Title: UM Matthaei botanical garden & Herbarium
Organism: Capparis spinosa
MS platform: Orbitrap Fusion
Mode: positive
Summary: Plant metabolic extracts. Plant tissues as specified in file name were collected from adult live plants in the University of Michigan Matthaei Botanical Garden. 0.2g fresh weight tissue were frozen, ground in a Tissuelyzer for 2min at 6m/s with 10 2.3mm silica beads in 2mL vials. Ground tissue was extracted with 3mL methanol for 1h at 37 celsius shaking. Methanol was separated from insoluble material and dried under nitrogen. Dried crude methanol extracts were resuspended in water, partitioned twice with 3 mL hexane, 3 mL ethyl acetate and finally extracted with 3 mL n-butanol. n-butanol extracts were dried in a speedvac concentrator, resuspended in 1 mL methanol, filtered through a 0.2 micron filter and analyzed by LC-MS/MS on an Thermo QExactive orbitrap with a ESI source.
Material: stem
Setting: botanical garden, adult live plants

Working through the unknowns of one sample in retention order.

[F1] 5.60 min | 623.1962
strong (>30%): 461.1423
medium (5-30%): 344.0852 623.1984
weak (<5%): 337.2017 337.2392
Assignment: Ion C29H35O15+, likely [M+H]+ of C29H34O15; structure open. This scan alone may not settle the call.
Assigned peaks: 337.2017 = C19H29O5+; 461.1423 = C23H25O10+; 623.1984 = C29H35O15+ (precursor)

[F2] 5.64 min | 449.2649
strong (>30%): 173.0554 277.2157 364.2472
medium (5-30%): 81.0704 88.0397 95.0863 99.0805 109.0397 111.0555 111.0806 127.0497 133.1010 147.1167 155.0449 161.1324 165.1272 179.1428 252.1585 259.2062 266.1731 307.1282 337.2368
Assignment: Candidate ion formulas, none certain: C24H37N2O6+ 0.36. Fragments with one fitting formula: 173.0554 C6H9N2O4+, 165.1272 C11H17O+, 161.1324 C12H17+, 155.0449 C6H7N2O3+, 147.1167 C11H15+, 133.1010 C10H13+, 127.0497 C5H7N2O2+, 111.0806 C7H11O+, 111.0555 C5H7N2O+, 109.0397 C5H5N2O+, 99.0805 C6H11O+, 88.0397 C3H6NO2+, 81.0704 C6H9+.

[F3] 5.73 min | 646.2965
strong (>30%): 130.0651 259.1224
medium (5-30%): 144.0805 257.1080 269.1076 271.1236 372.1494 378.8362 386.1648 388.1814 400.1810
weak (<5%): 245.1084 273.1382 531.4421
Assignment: Fragments with one fitting formula: 144.0805 C10H10N+, 130.0651 C9H8N+.
